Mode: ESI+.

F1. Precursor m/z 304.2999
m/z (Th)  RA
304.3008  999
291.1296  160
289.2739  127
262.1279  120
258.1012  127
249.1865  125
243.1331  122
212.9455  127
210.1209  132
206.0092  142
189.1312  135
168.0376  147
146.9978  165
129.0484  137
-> Best ion formula, uncertain: C21H38N+. Much of the strong signal is not assigned to this ion. Observed at 5.8 min.

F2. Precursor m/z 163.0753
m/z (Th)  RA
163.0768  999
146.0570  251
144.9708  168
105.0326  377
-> Best ion formula, uncertain: C10H11O2+. May be an in-source fragment. Observed at 6.1 min.

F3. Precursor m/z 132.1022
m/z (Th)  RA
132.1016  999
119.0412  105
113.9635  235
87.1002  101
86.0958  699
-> [M+H]+ of C6H13NO2; a weak lead is Leucine, CC(C)CC(N)C(=O)O or something close to it. Observed at 6.1 min.
Ranked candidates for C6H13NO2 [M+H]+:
- 0.61 Leucine, CC(C)CC(N)C(=O)O
- 0.07 Isoleucine, CCC(C)C(N)C(=O)O
- 0.32 other
Peaks:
- m/z 86.0958 C5H12N+ (loss of CH2O2)
- m/z 132.1016 C6H14NO2+ (precursor)

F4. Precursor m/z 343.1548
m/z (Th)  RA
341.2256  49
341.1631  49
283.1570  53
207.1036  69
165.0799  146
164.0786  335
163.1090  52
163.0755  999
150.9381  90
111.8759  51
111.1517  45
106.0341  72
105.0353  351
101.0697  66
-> Tentatively Di(propylene glycol) dibenzoate, CC(COCC(C)OC(=O)c1ccccc1)OC(=O)c1ccccc1 (C20H22O5, [M+H]+). This scan alone may not settle the call. Observed at 6.1 min.
Ranked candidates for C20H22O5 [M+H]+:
- 0.59 Di(propylene glycol) dibenzoate, CC(COCC(C)OC(=O)c1ccccc1)OC(=O)c1ccccc1
- 0.08 2-(2-benzoyloxypropoxy)propyl benzoate, CC(COC(=O)c1ccccc1)OCC(C)OC(=O)c1ccccc1
- 0.06 3-(3-benzoyloxypropoxy)propyl benzoate, O=C(OCCCOCCCOC(=O)c1ccccc1)c1ccccc1
- 0.27 other
Peaks:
- m/z 163.0755 C10H11O2+

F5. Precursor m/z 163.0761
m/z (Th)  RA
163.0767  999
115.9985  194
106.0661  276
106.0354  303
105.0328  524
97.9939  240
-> Best ion formula, uncertain: C10H11O2+. May be an in-source fragment. Observed at 6.1 min.

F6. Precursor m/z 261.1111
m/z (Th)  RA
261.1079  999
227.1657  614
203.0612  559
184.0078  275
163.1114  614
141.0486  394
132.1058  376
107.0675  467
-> Best ion formula, uncertain: C13H18NaO4+. This ion alone may not settle the call. Observed at 6.2 min.

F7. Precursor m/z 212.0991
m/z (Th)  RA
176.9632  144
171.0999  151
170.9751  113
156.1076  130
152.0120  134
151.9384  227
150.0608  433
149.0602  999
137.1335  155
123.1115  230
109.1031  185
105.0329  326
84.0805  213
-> Small ions: 137.1335 C10H17+, 84.0805 C5H10N+. Often a marker: 84.0805 (lysine or pipecolate immonium); isomers are possible. No confident formula. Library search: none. Observed at 6.2 min.

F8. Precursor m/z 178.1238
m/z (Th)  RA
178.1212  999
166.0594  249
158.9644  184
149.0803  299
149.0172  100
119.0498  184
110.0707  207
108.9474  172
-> Best ion formula, uncertain: C11H16NO+. This scan alone may not settle the call. Observed at 6.2 min.

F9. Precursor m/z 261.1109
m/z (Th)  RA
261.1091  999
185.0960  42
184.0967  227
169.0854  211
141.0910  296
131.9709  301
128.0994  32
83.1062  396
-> Best ion formula, uncertain: C13H18NaO4+. This ion alone may not settle the call. Observed at 6.3 min.

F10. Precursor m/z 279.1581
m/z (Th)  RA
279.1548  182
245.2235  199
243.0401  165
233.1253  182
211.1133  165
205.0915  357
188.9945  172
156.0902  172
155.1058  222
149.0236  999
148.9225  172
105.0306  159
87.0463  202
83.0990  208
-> Best ion formula, uncertain: C16H23O4+. This scan alone may not settle the call. Observed at 6.3 min.

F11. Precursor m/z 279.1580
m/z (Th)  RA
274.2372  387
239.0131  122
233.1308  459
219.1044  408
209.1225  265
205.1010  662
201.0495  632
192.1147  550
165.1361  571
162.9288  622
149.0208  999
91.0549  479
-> Best ion formula, uncertain: C16H23O4+. This scan alone may not settle the call. Much of the strong signal is not assigned to this ion. Observed at 6.5 min.

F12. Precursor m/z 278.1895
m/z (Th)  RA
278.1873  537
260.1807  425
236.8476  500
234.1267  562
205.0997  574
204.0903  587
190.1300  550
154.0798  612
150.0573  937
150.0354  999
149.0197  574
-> Best ion formula, uncertain: C20H24N+. This scan alone may not settle the call. Observed at 6.5 min.

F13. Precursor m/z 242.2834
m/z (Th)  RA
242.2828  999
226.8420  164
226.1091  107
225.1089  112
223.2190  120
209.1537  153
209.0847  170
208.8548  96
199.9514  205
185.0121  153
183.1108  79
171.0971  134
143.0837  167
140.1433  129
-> Best ion formula, uncertain: C16H36N+. This scan alone may not settle the call. Much of the strong signal is not assigned to this ion. Observed at 6.6 min.

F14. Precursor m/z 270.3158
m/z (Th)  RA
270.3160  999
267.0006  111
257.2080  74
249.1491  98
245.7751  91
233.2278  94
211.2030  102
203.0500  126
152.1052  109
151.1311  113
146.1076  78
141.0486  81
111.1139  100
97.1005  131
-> Best ion formula, uncertain: C18H40N+. Observed at 6.6 min.

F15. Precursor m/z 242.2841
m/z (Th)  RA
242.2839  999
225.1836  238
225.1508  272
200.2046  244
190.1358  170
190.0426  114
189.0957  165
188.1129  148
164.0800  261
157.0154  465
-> Best ion formula, uncertain: C16H36N+. Much of the strong signal is not assigned to this ion. Observed at 6.7 min.

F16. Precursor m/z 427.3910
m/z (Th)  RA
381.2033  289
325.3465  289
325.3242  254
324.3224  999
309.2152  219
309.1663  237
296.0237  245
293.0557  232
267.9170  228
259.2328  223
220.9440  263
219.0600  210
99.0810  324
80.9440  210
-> Best ion formula, uncertain: C25H51N2O3+. The call may need more than this one scan. Much of the strong signal is not assigned to this ion. Observed at 6.7 min.

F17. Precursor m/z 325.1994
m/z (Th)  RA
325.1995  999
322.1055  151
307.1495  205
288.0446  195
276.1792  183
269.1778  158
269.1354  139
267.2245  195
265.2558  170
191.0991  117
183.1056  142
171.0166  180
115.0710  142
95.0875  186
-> Best ion formula, uncertain: C16H30NaO5+. This ion alone may not settle the call. Much of the strong signal is not assigned to this ion. Observed at 6.7 min.

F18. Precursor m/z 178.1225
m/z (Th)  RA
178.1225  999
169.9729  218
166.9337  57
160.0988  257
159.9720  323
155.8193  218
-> Best ion formula, uncertain: C11H16NO+. This scan alone may not settle the call. Observed at 6.8 min.

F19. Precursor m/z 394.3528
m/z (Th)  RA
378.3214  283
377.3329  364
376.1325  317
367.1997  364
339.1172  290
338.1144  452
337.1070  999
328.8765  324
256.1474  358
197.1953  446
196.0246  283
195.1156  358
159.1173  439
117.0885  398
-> Best ion formula, uncertain: C21H48NO5+. This scan alone may not settle the call. Much of the strong signal is not assigned to this ion. Observed at 6.9 min.

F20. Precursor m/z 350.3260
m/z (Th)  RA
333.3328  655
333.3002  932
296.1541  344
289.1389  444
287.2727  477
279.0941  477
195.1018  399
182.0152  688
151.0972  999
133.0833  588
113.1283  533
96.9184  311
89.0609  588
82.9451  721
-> [M+NH4]+ of C19H40O4; probably 2-[2-(2-tridecoxyethoxy)ethoxy]ethanol, CCCCCCCCCCCCCOCCOCCOCCO or a near isomer. Much of the strong signal is not assigned to this ion. Observed at 6.9 min.

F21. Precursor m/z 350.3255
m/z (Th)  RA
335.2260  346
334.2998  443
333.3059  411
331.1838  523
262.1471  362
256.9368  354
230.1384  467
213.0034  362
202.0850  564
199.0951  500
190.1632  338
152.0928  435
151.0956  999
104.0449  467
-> Best ion formula, uncertain: C19H44NO4+. This scan alone may not settle the call. Much of the strong signal is not assigned to this ion. Observed at 7.0 min.

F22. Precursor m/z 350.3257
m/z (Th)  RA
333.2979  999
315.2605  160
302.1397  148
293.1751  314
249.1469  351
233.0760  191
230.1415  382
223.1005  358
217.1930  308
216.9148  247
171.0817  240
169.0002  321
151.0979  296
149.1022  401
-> Best ion formula, uncertain: C19H44NO4+. This scan alone may not settle the call. Much of the strong signal is not assigned to this ion. Observed at 7.2 min.

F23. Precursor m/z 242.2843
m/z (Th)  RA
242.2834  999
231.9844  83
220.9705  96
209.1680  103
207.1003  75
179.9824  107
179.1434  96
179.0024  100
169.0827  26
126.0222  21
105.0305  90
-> Best ion formula, uncertain: C16H36N+. Observed at 7.3 min.

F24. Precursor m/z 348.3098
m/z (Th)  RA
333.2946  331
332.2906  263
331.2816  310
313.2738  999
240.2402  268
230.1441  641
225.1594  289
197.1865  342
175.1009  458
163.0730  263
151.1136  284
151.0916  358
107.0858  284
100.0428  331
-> Composition C19H42NO4+; not identified further. This scan alone may not settle the call. Much of the strong signal is not assigned to this ion. Observed at 7.3 min.

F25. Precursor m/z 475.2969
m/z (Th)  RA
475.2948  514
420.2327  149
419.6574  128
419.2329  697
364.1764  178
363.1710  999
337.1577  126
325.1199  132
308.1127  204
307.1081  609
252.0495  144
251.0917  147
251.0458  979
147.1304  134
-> Best ion formula, uncertain: C28H44O4P+. Observed at 7.5 min.
Ranked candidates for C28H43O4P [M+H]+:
- 0.20 CC(C)(C)CC(C)(C)c1ccc(OP(=O)(O)Oc2ccc(C(C)(C)CC(C)(C)C)cc2)cc1
- 0.06 bis(4-octylphenyl) hydrogen phosphate, CCCCCCCCc1ccc(OP(=O)(O)Oc2ccc(CCCCCCCC)cc2)cc1
- 0.05 bis(4-tert-butylphenyl) 2-ethylhexyl phosphate, CCCCC(CC)COP(=O)(Oc1ccc(C(C)(C)C)cc1)Oc1ccc(C(C)(C)C)cc1
- 0.05 bis(2,4-ditert-butylphenyl) hydrogen phosphate, CC(C)(C)c1ccc(OP(=O)(O)Oc2ccc(C(C)(C)C)cc2C(C)(C)C)c(C(C)(C)C)c1
- 0.64 other
Peaks:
- m/z 251.0458 C12H12O4P+
- m/z 307.1081 C16H20O4P+
- m/z 337.1577 C18H26O4P+
- m/z 363.1710 C20H28O4P+
- m/z 419.2329 C24H36O4P+ (loss of C4H8)
- m/z 475.2948 C28H44O4P+ (precursor)

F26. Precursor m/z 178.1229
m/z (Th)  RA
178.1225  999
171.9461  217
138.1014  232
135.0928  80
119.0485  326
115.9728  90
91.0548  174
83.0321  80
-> Composition C11H16NO+; not identified further. Observed at 7.9 min.

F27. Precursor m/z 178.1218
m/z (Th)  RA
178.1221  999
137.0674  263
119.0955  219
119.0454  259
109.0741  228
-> Composition C11H16NO+; not identified further. This scan alone may not settle the call. Observed at 8.0 min.

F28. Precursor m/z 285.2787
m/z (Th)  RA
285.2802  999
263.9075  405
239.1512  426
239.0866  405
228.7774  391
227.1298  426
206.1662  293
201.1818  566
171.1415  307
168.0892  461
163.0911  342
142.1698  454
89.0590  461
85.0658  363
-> Best ion formula, uncertain: C18H37O2+. Much of the strong signal is not assigned to this ion. Observed at 8.3 min.

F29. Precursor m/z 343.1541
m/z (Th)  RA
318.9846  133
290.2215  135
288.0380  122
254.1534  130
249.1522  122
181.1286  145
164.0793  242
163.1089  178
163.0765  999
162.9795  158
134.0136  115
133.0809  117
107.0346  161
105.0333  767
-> Composition C20H23O5+; not identified further. Observed at 8.4 min.

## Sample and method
Source: Homo sapiens
MS platform: maXis
Preparation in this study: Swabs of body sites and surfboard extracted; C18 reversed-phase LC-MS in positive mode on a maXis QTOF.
Study design: Skin and surface swab metabolomics of surfers sampled, covering body sites and the surfboard. The design compares body site and surfboard across volunteers.
Sample: material: surfboard surface swab; method: C18 reversed phase, positive mode, maXis
Data set: Surferbiome Ireland
Tags: surfer, american gut
Repository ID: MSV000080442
